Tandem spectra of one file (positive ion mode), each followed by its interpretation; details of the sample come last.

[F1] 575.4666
99.0805 | 13.4% <C6H11O+>
107.0880 | 22.8%
109.1048 | 32.0%
121.1024 | 32.0% <C9H13+>
123.1162 | 29.1% <C9H15+>
125.0980 | 19.9%
133.1009 | 30.7% <C10H13+>
139.1109 | 23.0%
147.1158 | 19.2%
149.1336 | 31.4% <C11H17+>
151.1127 | 18.1% <C10H15O+>
161.1341 | 16.9% <C12H17+>
163.1478 | 14.6% <C12H19+>
173.1174 | 17.6% <C9H17O3+>
175.1495 | 18.8% <C13H19+>
245.2249 | 19.8%
249.2214 | 19.7% <C17H29O+>
259.2110 | 19.8%
263.2355 | 57.5%
264.2440 | 14.5%
277.2168 | 100.0% <C18H29O2+>
295.2293 | 17.2% <C18H31O3+>
Call: Ion formula probably C36H63O5+. A better scan would help confirm this. Confidence 0.77. tR 8.3 min.

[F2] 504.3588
235.0522 | 18.2% <C12H12O3P+>
265.0628 | 9.2%
291.1151 | 47.8% <C16H20O3P+>
292.1163 | 10.7%
321.1245 | 19.0%
347.1774 | 100.0% <C20H28O3P+>
348.1805 | 20.8%
377.1872 | 38.3%
378.1917 | 4.9%
403.2402 | 19.3% <C24H36O3P+>
404.2411 | 4.7%
433.2529 | 7.3%
434.2534 | 4.7%
459.3023 | 3.8%
Call: [M+NH4]+ of C30H47O3P; best candidate, uncertain: bis(2,4-ditert-butylphenyl) ethyl phosphite, CCOP(Oc1ccc(C(C)(C)C)cc1C(C)(C)C)Oc1ccc(C(C)(C)C)cc1C(C)(C)C. A better scan would help confirm this. Confidence 0.58. tR 8.5 min.
Possible structures for C30H47O3P [M+NH4]+ (probability): 0.58 bis(2,4-ditert-butylphenyl) ethyl phosphite, CCOP(Oc1ccc(C(C)(C)C)cc1C(C)(C)C)Oc1ccc(C(C)(C)C)cc1C(C)(C)C; 0.42 not listed

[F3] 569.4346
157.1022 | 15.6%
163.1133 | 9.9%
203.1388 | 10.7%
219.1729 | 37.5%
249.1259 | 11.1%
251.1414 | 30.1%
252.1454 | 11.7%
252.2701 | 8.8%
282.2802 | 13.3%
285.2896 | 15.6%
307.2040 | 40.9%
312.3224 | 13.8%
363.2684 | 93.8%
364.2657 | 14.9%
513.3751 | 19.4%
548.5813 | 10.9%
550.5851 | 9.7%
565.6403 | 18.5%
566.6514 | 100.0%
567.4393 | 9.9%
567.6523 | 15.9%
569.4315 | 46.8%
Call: Precursor loses C4H8 to 513.3751. Small ions: 163.1133 C11H15O+, 157.1022 C12H13+. tR 8.2 min.

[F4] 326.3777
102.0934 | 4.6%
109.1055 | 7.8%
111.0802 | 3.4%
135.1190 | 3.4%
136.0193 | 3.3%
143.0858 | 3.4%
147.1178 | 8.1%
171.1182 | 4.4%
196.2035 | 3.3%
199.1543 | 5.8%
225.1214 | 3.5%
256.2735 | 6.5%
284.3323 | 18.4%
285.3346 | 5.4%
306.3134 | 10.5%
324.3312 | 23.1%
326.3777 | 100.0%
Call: Composition C22H48N+; not identified further. A better scan would help confirm this. tR 8.3 min.

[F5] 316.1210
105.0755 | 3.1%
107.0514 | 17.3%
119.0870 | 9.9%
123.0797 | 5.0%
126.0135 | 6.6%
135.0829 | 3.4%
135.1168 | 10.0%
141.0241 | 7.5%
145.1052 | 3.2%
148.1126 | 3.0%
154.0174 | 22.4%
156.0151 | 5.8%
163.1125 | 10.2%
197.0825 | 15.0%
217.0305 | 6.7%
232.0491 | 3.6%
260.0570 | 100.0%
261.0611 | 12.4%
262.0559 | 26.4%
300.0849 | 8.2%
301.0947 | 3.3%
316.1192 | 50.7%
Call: Small ions: 135.1168 C10H15+, 119.0870 C9H11+. tR 8.2 min.

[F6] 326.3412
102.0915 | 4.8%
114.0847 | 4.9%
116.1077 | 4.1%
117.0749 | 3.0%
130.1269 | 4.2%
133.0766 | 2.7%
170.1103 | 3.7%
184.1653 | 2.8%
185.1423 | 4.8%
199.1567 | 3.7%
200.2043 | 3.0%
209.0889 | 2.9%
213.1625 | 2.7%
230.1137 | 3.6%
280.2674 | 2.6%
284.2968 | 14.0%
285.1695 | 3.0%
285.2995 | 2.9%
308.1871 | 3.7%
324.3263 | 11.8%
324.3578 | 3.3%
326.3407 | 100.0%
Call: Ion formula probably C21H44NO+. tR 8.6 min.

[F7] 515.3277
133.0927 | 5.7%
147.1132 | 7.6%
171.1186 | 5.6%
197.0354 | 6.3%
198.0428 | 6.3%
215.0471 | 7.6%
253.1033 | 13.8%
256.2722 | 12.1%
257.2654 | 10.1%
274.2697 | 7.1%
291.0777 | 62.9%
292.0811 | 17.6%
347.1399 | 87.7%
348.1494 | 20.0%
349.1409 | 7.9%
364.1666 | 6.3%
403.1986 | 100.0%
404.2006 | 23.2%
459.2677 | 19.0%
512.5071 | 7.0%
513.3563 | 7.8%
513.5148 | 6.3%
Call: Precursor loses C4H8 to 459.2677. Small ions: 171.1186 C13H15+, 147.1132 C6H15N2O2+. tR 8.3 min.

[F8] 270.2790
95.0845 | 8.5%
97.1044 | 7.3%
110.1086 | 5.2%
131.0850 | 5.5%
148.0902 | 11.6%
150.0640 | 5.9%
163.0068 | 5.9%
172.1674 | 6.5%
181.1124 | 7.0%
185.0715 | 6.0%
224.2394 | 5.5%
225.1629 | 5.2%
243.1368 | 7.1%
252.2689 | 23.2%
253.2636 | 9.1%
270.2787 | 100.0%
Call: Ion C17H36NO+, likely [M+H]+ of C17H35NO; structure open. tR 8.3 min.

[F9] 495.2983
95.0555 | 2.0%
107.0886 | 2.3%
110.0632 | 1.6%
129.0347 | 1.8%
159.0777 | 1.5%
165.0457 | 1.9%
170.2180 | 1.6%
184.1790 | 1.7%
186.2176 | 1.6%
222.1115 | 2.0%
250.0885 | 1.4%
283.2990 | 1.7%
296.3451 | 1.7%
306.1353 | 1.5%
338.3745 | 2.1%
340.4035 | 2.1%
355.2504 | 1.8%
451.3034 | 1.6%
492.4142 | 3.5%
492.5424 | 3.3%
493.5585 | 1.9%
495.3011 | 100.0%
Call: Composition C29H45NaO3P+; not identified further. Another ion of the same compound would help confirm this. tR 8.5 min.

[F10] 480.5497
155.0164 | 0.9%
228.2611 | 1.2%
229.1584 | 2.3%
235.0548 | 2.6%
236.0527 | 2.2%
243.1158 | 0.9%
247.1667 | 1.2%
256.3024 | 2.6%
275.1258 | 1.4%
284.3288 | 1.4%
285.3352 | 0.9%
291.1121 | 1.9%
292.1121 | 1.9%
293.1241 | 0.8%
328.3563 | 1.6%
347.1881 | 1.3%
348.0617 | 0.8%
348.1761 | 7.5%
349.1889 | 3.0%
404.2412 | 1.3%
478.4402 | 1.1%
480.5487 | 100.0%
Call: Ion formula probably C33H70N+. tR 8.5 min.

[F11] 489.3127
126.0627 | 6.6%
135.1203 | 5.0%
147.1180 | 17.2% <C11H15+>
174.1073 | 5.6%
177.0842 | 4.5%
189.0400 | 6.0%
207.0989 | 4.7%
243.2132 | 4.7% <C18H27+>
249.2579 | 4.5% <C18H33+>
265.0626 | 86.4% <C13H14O4P+>
266.0712 | 7.4%
267.1578 | 4.7%
321.1243 | 94.8% <C17H22O4P+>
322.1320 | 23.2% <C17H23O4P+•>
374.1983 | 5.0%
377.1887 | 100.0% <C21H30O4P+>
378.1898 | 15.5%
433.2357 | 6.8%
487.3069 | 9.6%
487.3747 | 10.4%
487.4068 | 22.9%
489.3191 | 5.3% <C29H46O4P+ precursor>
Call: Ion formula probably C29H46O4P+. Confidence 0.60. tR 8.6 min.

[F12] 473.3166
155.1485 | 4.9%
161.0840 | 4.6%
161.1005 | 4.3%
161.1613 | 4.6%
249.0698 | 48.3%
250.0731 | 7.9%
251.0410 | 7.7%
261.2558 | 4.8%
269.0477 | 5.3%
275.1087 | 5.4%
282.2856 | 5.1%
291.1165 | 4.4% <C16H20O3P+>
305.1299 | 76.1% <C17H22O3P+>
306.1266 | 7.4%
361.1938 | 100.0% <C21H30O3P+>
362.1989 | 32.5%
363.1633 | 5.9%
363.1969 | 5.2%
417.2528 | 16.9%
429.3194 | 5.5%
433.2981 | 4.3%
471.1025 | 4.5%
Call: Ion C29H46O3P+, likely [M+H]+ of C29H45O3P; structure open. A better scan would help confirm this. Confidence 0.85. tR 8.5 min.
Possible structures for C29H45O3P [M+H]+ (probability): 0.24 bis(2,4-ditert-butylphenyl) methyl phosphite, COP(Oc1ccc(C(C)(C)C)cc1C(C)(C)C)Oc1ccc(C(C)(C)C)cc1C(C)(C)C; 0.07 CC(C)(C)c1ccc(OP(C)(=O)Oc2ccc(C(C)(C)C)cc2C(C)(C)C)c(C(C)(C)C)c1; 0.03 Cc1cc(C(C)(C)C)c(OP(O)Oc2ccc(C(C)(C)C)cc2C(C)(C)C)c(C(C)(C)C)c1; 0.66 not listed

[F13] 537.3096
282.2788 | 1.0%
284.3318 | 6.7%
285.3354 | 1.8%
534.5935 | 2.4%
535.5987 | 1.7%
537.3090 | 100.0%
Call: Ion formula probably C31H47NaO4P+. Another ion of the same compound would help confirm this. tR 8.3 min.

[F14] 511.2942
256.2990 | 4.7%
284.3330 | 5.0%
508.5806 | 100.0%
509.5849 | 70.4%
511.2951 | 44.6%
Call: Composition C29H45NaO4P+; not identified further. Another ion of the same compound would help confirm this. Some main peaks are unassigned, so the spectrum may be mixed. tR 8.5 min.

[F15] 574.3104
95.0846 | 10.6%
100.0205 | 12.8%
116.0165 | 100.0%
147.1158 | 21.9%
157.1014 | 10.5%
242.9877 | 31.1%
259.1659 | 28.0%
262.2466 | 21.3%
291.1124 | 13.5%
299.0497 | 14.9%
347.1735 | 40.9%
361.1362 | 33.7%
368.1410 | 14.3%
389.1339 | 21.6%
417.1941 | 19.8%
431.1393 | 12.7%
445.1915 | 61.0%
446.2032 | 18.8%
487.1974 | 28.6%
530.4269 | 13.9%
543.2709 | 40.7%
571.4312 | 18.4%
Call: Precursor loses CH5N to 543.2709. Small ions: 157.1014 C12H13+. tR 8.2 min.

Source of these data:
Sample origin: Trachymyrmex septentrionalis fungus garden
Instrument: maXis
Extract: dichloromethane:methanol 2:1
Material: fungus garden
Method: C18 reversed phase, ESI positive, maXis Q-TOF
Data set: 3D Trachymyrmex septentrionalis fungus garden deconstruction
Keywords: Trachymyrmex septentrionalis, Fungus garden
Repository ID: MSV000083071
